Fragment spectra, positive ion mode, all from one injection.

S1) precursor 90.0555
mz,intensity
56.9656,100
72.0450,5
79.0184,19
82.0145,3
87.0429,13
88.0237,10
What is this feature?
Best ion formula, uncertain: C3H8NO2+. Much of the strong signal is not assigned to this ion. The spectrum may be mixed. It comes off at 0.7 min. Energy setting: 40.

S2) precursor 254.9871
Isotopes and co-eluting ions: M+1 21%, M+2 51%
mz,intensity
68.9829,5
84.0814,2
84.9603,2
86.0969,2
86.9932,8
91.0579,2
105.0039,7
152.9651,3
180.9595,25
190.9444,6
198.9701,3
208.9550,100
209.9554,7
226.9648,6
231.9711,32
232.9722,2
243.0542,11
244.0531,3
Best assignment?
Likely inorganic or metal-containing ion. Confidence 0.80. It comes off at 0.7 min. Energy setting: 40.

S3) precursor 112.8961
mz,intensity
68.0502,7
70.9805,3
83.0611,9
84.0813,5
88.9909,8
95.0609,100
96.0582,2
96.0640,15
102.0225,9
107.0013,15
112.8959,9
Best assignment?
No confident match or formula. The spectrum may be mixed. It comes off at 0.7 min. Energy setting: 40.

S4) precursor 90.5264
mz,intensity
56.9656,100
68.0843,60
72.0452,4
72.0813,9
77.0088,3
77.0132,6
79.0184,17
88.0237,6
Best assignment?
Unknown. The spectrum may be mixed. It comes off at 0.8 min. Energy setting: 40.

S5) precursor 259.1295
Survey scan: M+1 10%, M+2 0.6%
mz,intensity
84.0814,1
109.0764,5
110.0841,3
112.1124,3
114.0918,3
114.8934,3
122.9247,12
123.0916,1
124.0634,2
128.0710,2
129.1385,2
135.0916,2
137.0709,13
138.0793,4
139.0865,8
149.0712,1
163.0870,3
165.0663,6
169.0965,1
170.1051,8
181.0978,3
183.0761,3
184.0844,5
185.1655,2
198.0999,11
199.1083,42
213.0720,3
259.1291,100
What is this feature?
Precursor loses C2H4O2 to 199.1083. Tentative formulas, best first: C11H19N2O5+, score 0.81. Top candidate: [M+H]+ of C11H18N2O5. If C11H19N2O5+: assigned ions: 199.1083 C9H15N2O3+, 183.0761 C8H11N2O3+, 181.0978 C9H13N2O2+, 165.0663 C8H9N2O2+, 163.0870 C9H11N2O+, 139.0865 C7H11N2O+, 137.0709 C7H9N2O+, 135.0916 C8H11N2+, 128.0710 C6H10NO2+, 114.0918 C6H12NO+, 112.1124 C7H14N+, 109.0764 C6H9N2+. It comes off at 0.8 min. Energy setting: 40.

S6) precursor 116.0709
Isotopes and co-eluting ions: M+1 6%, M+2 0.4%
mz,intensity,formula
70.0659,100,C4H8N+ (loss of CH2O2)
116.0708,13,C5H10NO2+ (precursor)
What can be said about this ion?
[M+H]+ of C5H9NO2; probably Proline, O=C(O)C1CCCN1 or a near isomer. Class: Carboxylic acids and derivatives. Confidence 0.85. It comes off at 0.8 min. Energy setting: 40.
Possible structures for C5H9NO2 [M+H]+ (probability): 0.46 Proline, O=C(O)C1CCCN1; 0.54 something else

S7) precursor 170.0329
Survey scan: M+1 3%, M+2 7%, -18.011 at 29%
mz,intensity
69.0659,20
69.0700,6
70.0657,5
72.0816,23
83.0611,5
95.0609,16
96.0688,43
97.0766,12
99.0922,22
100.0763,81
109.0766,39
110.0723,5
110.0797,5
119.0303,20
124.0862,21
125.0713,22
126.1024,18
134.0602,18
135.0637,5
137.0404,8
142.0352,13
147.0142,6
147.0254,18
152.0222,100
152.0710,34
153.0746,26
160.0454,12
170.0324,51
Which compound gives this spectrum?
The ion is C4H9KN3O2+. This ion alone may not settle the call. Much of the strong signal is not assigned to this ion. It comes off at 0.8 min. Energy setting: 40.

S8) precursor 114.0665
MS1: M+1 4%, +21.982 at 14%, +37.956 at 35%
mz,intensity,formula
70.0658,3,
72.0451,3,C3H6NO+ (loss of CH2N2)
86.0719,12,C3H8N3+ (loss of CO)
99.1371,1,
104.0824,2,
114.0664,100,C4H8N3O+ (precursor)
Identity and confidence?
Ion C4H8N3O+, likely [M+H]+ of C4H7N3O; structure open. Confidence 0.88. It comes off at 0.8 min. Energy setting: 40.
Possible structures for C4H7N3O [M+H]+ (probability): 0.17 Creatinine, Cn1cc(O)nc1N; 0.83 something else

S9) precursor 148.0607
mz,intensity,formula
58.0659,6,C3H8N+ (loss of C2H2O4)
60.0815,100,C3H10N+ (loss of C2O4)
84.0448,11,C4H6NO+ (loss of CH2O2 + H2O)
89.0600,8,C4H9O2+ (loss of CHNO2)
What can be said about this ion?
Likely glutamic acid, NC(CCC(=O)O)C(=O)O (C5H9NO4, [M+H]+). Class: Carboxylic acids and derivatives. Confidence 0.88. The spectrum may be mixed. It comes off at 0.8 min. Energy setting: 40.
Possible structures for C5H9NO4 [M+H]+ (probability): 0.88 glutamic acid, NC(CCC(=O)O)C(=O)O; 0.12 something else

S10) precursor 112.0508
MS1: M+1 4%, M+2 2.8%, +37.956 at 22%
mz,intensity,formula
67.0298,1,
68.0502,2,
69.0454,8,C3H5N2+ (loss of HNCO)
69.1034,1,
70.0657,1,
70.9801,1,
83.0611,1,
84.0155,1,
84.0813,1,
88.9909,1,
94.0405,4,C4H4N3+ (loss of H2O)
95.0245,24,C4H3N2O+ (loss of NH3)
95.0609,18,
102.0221,1,
107.0013,2,
112.0509,100,C4H6N3O+ (precursor)
Annotation?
Likely Cytosine, N=c1ccnc(O)[nH]1 (C4H5N3O, [M+H]+). Class: Diazines. This scan alone may not settle the call. Confidence 0.85. It comes off at 0.8 min. Energy setting: 40.
Possible structures for C4H5N3O [M+H]+ (probability): 0.85 Cytosine, N=c1ccnc(O)[nH]1; 0.15 something else

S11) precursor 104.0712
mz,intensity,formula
58.0659,15,C3H8N+ (loss of CH2O2)
59.0737,3,
60.0815,100,C3H10N+ (loss of CO2)
What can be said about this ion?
Ion C4H10NO2+, likely [M+H]+ of C4H9NO2; structure open. Confidence 0.74. The spectrum may be mixed. It comes off at 0.8 min. Energy setting: 40.

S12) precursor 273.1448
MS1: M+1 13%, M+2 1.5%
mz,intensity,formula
70.0658,3,C4H8N+
84.0813,4,C5H10N+
95.0611,1,
112.1123,2,C7H14N+
123.0552,2,C6H7N2O+
123.0920,4,C7H11N2+
124.0994,1,
128.1074,2,C7H14NO+
129.1383,1,
137.0708,4,C7H9N2O+
138.0790,2,
139.0863,2,C7H11N2O+
151.0869,4,C8H11N2O+
152.0946,3,
153.1025,4,C8H13N2O+
155.0810,1,
165.0662,8,
183.0763,5,C8H11N2O3+ (loss of C4H10O2)
183.1127,3,C9H15N2O2+ (loss of C3H6O3)
184.0845,7,C8H12N2O3+•
184.1210,4,
195.1133,3,C10H15N2O2+ (loss of C2H6O3)
198.0998,1,
199.1080,3,C9H15N2O3+ (loss of C3H6O2)
212.1154,6,C10H16N2O3+•
213.1237,35,C10H17N2O3+ (loss of C2H4O2)
237.1238,1,
273.1444,100,C12H21N2O5+ (precursor)
Best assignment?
Tentatively CCNC1=C(OC)C(=NCC(=O)O)CC(O)(CO)C1 (C12H20N2O5, [M+H]+). Confidence 0.51. It comes off at 0.8 min. Energy setting: 40.
Possible structures for C12H20N2O5 [M+H]+ (probability): 0.51 CCNC1=C(OC)C(=NCC(=O)O)CC(O)(CO)C1; 0.49 something else

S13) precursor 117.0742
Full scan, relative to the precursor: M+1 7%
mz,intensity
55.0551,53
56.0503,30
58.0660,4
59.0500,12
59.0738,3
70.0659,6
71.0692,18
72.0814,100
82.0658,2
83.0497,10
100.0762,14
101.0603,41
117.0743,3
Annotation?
Precursor loses CH2O2 to 71.0692. Fragments with one fitting formula: 55.0551 C4H7+. It comes off at 0.8 min. Energy setting: 40.

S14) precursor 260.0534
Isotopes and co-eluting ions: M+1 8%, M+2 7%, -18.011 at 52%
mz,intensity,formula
60.0451,3,C2H6NO+
70.0658,27,C4H8N+
72.0813,6,C4H10N+
74.0608,2,
82.0659,2,
84.0448,13,C4H6NO+
84.0814,64,C5H10N+
86.0605,15,C4H8NO+
86.0968,19,C5H12N+
87.0443,5,C4H7O2+
90.0555,3,C3H8NO2+
97.0289,3,C5H5O2+
98.0605,3,C5H8NO+
100.0763,11,C5H10NO+
103.1235,4,
114.0553,14,C5H8NO2+
114.0666,22,
116.0704,12,C5H10NO2+
128.0708,12,C6H10NO2+
129.1022,17,
130.0501,5,C5H8NO3+
130.0862,24,C6H12NO2+
132.0769,13,
146.0924,5,
147.1131,24,
158.0815,4,C7H12NO3+
242.1014,8,
260.0529,100,C8H15KNO6+ (precursor)
What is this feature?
Ion C8H15KNO6+, likely [M+K]+ of C8H15NO6; structure open. This ion alone may not settle the call. Confidence 0.85. It comes off at 0.9 min. Energy setting: 40.

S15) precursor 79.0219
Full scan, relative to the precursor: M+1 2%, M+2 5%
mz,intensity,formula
61.0114,23,C2H5S+ (loss of H2O)
62.0193,6,
62.9907,3,
63.9985,81,
79.0219,100,C2H7OS+ (precursor)
Best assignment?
Best ion formula, uncertain: C2H7OS+. Confidence 0.90. It comes off at 0.9 min. Energy setting: 40.
Possible structures for C2H6OS [M+H]+ (probability): 0.27 Dimethyl sulfoxide, C[S+](C)[O-]; 0.04 2-Mercaptoethanol, OCCS; 0.69 something else

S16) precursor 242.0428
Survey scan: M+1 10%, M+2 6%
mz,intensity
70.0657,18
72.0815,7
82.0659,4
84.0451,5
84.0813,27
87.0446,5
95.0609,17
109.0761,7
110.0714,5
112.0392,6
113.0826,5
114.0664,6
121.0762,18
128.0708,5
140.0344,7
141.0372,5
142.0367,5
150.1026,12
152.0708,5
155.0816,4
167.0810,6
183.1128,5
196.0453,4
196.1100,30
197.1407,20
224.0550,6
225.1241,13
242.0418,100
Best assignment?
Fragments with one fitting formula: 140.0344 C6H6NO3+, 128.0708 C6H10NO2+, 114.0664 C4H8N3O+, 112.0392 C5H6NO2+, 110.0714 C5H8N3+, 109.0761 C6H9N2+, 95.0609 C5H7N2+, 87.0446 C4H7O2+, 84.0813 C5H10N+, 84.0451 C4H6NO+, 82.0659 C5H8N+, 72.0815 C4H10N+, 70.0657 C4H8N+. Possible markers: 110.0714 (histidine immonium), 84.0813 (lysine or pipecolate immonium), 84.0451 (glutamate or glutamine fragment). It comes off at 0.9 min. Energy setting: 40.

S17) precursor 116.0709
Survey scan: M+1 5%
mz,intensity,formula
70.0658,100,C4H8N+ (loss of CH2O2)
116.0709,13,C5H10NO2+ (precursor)
Identity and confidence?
[M+H]+ of C5H9NO2; probably Proline, O=C(O)C1CCCN1 or a near isomer. Class: Carboxylic acids and derivatives. Confidence 0.85. It comes off at 0.9 min. Energy setting: 40.
Possible structures for C5H9NO2 [M+H]+ (probability): 0.46 Proline, O=C(O)C1CCCN1; 0.54 something else

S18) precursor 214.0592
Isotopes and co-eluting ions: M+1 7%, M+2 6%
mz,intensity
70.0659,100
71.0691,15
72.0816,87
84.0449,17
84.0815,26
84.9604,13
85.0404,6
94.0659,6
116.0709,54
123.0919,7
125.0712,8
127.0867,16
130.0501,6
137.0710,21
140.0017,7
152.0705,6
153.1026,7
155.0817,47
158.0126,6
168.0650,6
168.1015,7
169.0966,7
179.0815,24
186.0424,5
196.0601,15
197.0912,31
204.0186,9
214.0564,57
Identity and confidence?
Fragments with one fitting formula: 94.0659 C6H8N+, 85.0404 C3H5N2O+, 84.0449 C4H6NO+. Possible markers: 84.0449 (glutamate or glutamine fragment). It comes off at 0.9 min. Energy setting: 40.

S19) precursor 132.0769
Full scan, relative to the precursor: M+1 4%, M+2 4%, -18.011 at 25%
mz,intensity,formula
58.9957,3,
61.0114,10,
68.0503,6,
69.0705,9,
86.0605,13,
86.0969,43,
87.0270,15,
87.0555,4,C3H7N2O+ (loss of CH3NO)
90.0556,100,C3H8NO2+ (loss of CH2N2)
123.0793,6,
132.0768,37,C4H10N3O2+ (precursor)
What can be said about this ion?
Likely Creatine, CN(CC(=O)O)C(=N)N (C4H9N3O2, [M+H]+). Class: Carboxylic acids and derivatives. Confidence 0.86. It comes off at 0.9 min. Energy setting: 40.
Possible structures for C4H9N3O2 [M+H]+ (probability): 0.86 Creatine, CN(CC(=O)O)C(=N)N; 0.14 something else

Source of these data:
Source: Mus musculus
Acquired on: ABI Sciex 5600 TripleTOF
Study design: Ovariectomized mice were given irisin or saline, with sham-operated mice as controls, to test effects on bone repair and gut protection. Fecal metabolomics was run on mice.
Material: Feces
Treatment: ovariectomy plus saline injection
This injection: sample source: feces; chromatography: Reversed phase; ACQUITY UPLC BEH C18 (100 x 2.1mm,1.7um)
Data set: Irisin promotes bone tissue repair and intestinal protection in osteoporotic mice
